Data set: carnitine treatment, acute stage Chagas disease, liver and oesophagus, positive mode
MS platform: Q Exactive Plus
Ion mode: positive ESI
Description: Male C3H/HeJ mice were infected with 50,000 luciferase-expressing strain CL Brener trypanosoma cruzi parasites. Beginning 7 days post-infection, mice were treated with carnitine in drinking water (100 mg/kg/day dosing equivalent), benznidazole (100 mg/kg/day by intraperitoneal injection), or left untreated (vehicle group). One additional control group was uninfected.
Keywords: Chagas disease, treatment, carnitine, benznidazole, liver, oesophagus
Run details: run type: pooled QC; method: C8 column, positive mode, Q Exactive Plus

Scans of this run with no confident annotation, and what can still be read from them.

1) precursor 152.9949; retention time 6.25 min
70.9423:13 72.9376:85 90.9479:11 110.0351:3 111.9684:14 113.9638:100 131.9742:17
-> Likely inorganic or metal-containing ion. (p = 0.80)

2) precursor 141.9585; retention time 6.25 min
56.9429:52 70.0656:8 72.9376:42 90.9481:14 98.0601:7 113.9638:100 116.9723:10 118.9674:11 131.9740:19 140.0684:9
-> Probably not a sample metabolite as such: iron adduct ion, FeC3H4NO2+. (p = 0.97)

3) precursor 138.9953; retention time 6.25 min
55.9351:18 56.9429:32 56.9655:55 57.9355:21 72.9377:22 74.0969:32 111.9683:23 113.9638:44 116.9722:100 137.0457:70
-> Likely inorganic or metal-containing ion. (p = 0.80)

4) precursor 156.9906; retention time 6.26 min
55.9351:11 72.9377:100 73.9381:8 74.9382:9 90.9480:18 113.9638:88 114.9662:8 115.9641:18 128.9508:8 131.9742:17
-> Likely inorganic or metal-containing ion. (p = 0.80)

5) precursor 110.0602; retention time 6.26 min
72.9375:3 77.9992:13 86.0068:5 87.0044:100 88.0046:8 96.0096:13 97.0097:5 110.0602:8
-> The ion is C6H8NO+. This scan alone may not settle the call. Much of the strong signal is not assigned to this ion.

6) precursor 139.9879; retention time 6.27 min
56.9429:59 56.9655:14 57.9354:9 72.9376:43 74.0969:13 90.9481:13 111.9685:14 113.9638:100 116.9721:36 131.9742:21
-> Likely inorganic or metal-containing ion. (p = 0.80)

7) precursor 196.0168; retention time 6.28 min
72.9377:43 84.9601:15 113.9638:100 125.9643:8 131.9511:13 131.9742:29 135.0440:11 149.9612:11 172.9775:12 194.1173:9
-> Likely inorganic or metal-containing ion. (p = 0.80)

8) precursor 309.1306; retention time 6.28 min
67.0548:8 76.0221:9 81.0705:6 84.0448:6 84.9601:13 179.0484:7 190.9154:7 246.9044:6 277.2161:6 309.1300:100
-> Tentative composition C12H17N6O4+. Another ion of the same compound would help confirm this.
